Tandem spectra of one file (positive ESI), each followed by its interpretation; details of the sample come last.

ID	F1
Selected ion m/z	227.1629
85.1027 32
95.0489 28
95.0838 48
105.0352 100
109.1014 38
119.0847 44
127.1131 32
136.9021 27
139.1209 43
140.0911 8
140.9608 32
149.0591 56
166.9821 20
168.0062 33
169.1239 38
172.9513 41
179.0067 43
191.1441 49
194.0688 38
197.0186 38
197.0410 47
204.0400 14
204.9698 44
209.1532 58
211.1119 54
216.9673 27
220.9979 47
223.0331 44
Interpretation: Neutral losses: H2O to 209.1532. Fragments with one fitting formula: 169.1239 C10H17O2+, 109.1014 C8H13+, 85.1027 C6H13+. Retention time: 143 s.

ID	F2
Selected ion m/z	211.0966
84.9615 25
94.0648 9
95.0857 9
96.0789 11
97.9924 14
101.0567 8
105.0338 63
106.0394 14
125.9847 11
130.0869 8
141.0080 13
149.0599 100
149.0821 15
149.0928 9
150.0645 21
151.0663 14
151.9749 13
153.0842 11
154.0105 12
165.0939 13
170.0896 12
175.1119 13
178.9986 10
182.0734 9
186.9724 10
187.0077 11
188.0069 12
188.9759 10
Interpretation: Likely formula C11H14O4 ([M+H]+, ion C11H15O4+). Retention time: 156 s.

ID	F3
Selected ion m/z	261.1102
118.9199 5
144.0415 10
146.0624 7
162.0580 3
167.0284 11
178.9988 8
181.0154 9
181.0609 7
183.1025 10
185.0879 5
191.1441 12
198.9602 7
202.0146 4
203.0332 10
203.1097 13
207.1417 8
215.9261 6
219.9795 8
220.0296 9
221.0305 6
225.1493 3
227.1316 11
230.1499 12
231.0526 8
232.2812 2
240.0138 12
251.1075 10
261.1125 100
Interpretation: Tentative composition C13H18NaO4+. Another ion of the same compound would help confirm this. Retention time: 155 s.

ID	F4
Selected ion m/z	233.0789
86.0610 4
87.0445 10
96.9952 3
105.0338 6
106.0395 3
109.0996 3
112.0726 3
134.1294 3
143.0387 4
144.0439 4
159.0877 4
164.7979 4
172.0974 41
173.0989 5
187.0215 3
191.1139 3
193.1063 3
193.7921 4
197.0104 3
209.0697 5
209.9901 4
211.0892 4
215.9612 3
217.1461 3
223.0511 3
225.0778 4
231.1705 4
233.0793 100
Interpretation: Tentative composition C11H14NaO4+. Another ion of the same compound would help confirm this. Retention time: 153 s.

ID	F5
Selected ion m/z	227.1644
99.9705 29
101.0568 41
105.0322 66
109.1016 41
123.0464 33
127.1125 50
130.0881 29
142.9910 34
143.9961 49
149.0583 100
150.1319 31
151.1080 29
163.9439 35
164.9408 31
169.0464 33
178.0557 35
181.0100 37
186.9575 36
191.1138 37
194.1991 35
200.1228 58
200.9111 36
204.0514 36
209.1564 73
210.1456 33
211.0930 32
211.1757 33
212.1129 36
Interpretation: Tentative composition C13H23O3+. Much of the strong signal is not assigned to this ion. Retention time: 139 s.

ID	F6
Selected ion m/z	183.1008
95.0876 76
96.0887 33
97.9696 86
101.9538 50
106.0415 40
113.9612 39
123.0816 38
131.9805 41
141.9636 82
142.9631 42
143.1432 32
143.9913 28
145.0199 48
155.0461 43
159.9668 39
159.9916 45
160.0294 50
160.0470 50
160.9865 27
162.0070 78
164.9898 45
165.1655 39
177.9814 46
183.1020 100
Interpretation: Ion formula C10H15O3+; adduct and structure open. A better scan would help confirm this. Much of the strong signal is not assigned to this ion. Retention time: 142 s.

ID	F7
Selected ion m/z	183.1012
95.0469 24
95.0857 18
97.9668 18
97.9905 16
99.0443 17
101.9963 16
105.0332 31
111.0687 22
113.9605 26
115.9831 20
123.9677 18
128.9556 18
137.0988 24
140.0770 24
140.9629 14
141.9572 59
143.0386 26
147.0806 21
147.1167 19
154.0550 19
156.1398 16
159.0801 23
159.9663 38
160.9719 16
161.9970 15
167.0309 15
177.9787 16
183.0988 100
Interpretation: Neutral losses: 2 H2O to 147.0806. Fragments with one fitting formula: 95.0857 C7H11+. Retention time: 145 s.

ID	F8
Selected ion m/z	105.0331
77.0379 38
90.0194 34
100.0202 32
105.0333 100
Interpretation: Ion formula C7H5O+; adduct and structure open. A better scan would help confirm this. Retention time: 151 s.

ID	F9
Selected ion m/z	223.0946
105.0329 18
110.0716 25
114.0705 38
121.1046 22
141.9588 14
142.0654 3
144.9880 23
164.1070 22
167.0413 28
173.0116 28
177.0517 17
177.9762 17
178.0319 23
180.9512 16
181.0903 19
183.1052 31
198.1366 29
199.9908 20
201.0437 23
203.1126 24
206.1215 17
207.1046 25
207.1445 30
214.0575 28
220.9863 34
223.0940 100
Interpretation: Tentative composition C10H16NaO4+. Another ion of the same compound would help confirm this. Much of the strong signal is not assigned to this ion. Retention time: 151 s.

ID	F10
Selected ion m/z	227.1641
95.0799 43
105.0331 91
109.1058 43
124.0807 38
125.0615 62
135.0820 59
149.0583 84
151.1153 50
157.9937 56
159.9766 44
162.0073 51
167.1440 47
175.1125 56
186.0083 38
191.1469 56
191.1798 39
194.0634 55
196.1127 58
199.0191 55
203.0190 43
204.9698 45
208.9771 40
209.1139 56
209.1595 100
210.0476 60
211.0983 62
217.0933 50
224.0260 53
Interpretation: Tentative composition C13H23O3+. Much of the strong signal is not assigned to this ion. Retention time: 150 s.

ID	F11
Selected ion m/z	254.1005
87.0439 21 C4H7O2+ (C6H10NNaO3 lost)
88.0458 6
95.1284 8
96.0790 7 C4H11NNa+ (C6H6O5 lost)
113.0704 7
137.0790 11
163.0770 9 C10H11O2+ (H6NNaO3 lost)
163.1151 8
172.0976 92 C8H14NO3+ (C2H3NaO2 lost)
173.1030 25
181.0074 7
193.1173 8
194.0811 20 C10H12NO3+ (H5NaO2 lost)
195.0395 10
195.1013 8
197.0131 5
201.0747 9
206.9729 9
207.1474 12
213.0086 6
213.9907 7
216.8678 5
219.0634 7
233.1017 14
237.1149 9
240.0970 7
245.0576 9
254.1016 100 C10H17NNaO5+ precursor
Interpretation: Tentative composition C10H17NNaO5+. Retention time: 155 s.
Structure candidates for C10H17NO5 [M+Na]+, most likely first: 2-[acetyl(2-acetyloxyethyl)amino]ethyl acetate, CC(=O)OCCN(CCOC(C)=O)C(C)=O: 0.38; not listed: 0.62

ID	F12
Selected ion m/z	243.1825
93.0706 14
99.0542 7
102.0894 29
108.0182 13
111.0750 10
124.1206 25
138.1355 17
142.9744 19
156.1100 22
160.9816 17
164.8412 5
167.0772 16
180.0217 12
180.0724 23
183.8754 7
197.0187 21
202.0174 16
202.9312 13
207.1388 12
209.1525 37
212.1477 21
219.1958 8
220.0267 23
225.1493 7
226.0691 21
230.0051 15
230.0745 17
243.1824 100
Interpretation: Fragments with one fitting formula: 93.0706 C7H9+. Retention time: 134 s.

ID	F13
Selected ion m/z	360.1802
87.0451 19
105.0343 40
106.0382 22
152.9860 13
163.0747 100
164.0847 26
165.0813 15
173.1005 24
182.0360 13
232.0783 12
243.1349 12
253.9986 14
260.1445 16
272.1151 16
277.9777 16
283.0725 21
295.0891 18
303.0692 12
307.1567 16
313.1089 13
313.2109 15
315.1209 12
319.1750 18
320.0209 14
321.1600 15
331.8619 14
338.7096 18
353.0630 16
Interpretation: Tentative composition C20H26NO5+. Much of the strong signal is not assigned to this ion. Retention time: 151 s.

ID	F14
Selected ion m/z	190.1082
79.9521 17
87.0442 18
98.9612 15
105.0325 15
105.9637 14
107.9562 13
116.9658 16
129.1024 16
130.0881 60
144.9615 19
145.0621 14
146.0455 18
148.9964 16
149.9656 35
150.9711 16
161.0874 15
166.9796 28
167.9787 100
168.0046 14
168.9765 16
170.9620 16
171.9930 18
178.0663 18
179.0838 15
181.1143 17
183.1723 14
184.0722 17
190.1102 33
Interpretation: Tentative composition C8H16NO4+. A better scan would help confirm this. Much of the strong signal is not assigned to this ion. Retention time: 142 s.

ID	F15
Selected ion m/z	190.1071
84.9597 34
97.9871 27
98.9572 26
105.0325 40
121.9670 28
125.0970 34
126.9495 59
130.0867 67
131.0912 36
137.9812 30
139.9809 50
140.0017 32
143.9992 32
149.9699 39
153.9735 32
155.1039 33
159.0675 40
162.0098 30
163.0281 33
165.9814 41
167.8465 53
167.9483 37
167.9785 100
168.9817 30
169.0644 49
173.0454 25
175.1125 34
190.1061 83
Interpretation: Tentative composition C8H16NO4+. A better scan would help confirm this. Much of the strong signal is not assigned to this ion. Retention time: 147 s.

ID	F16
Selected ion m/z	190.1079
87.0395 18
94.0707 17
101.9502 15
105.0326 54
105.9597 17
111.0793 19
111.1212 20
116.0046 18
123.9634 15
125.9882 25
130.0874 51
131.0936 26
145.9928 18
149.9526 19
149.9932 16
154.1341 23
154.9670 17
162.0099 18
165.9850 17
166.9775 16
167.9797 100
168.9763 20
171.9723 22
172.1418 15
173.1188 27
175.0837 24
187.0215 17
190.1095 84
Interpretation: Tentative composition C8H16NO4+. Much of the strong signal is not assigned to this ion. Retention time: 151 s.

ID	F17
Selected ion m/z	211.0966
80.0517 9
95.0528 6
105.0330 26 C7H5O+ (C4H10O3 lost)
106.0369 8
109.0373 6
123.0398 6
125.0749 6
125.9829 8
130.0805 8
133.0838 6
143.9985 6
145.0478 7
149.0601 100 C9H9O2+ (C2H6O2 lost)
150.0616 14
151.0640 6
152.1289 5
153.0925 9 C9H13O2+ (C2H2O2 lost)
160.9967 8
167.9521 8
171.0609 6
185.9951 9
186.9644 6
188.9843 8
189.0881 7
195.0506 6
195.1173 8
209.0691 6
211.0969 16 C11H15O4+ precursor
Interpretation: Tentative composition C11H15O4+. Retention time: 155 s.

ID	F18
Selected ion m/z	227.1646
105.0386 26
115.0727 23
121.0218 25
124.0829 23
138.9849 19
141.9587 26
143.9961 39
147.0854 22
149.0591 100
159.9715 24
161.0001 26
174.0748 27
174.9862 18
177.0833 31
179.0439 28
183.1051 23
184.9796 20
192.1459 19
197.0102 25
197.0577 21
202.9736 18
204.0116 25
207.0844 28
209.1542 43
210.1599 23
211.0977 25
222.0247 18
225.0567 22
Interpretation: Tentative composition C13H23O3+. Much of the strong signal is not assigned to this ion. Retention time: 144 s.

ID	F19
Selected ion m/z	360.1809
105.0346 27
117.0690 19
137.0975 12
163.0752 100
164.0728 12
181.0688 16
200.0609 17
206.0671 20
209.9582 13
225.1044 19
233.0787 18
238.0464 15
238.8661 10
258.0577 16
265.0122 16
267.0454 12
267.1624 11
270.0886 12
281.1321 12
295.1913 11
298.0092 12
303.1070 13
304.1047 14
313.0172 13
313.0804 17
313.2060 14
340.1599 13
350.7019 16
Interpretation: Tentative composition C20H26NO5+. Much of the strong signal is not assigned to this ion. Retention time: 141 s.

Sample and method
Organism: Homo sapiens
Acquired on: maXis (Bruker Daltonics maXis series)
Preparation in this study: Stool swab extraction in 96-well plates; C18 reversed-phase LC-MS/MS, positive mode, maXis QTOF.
Sample metadata: material: human stool
Title: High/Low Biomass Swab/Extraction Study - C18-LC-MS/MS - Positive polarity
